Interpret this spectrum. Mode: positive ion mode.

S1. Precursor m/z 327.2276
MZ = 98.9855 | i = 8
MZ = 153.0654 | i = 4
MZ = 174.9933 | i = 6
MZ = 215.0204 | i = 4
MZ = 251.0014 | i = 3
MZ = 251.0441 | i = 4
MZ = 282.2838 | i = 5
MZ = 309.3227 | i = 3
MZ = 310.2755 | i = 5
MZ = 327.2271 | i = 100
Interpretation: Formula: undetermined. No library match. It comes off at 2.5 min.

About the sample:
Sample origin: Mus musculus
Strain: C57BL/6
Material: dorsal root ganglia
Time: 16 weeks of age
Treatment: high-fat diet
Project: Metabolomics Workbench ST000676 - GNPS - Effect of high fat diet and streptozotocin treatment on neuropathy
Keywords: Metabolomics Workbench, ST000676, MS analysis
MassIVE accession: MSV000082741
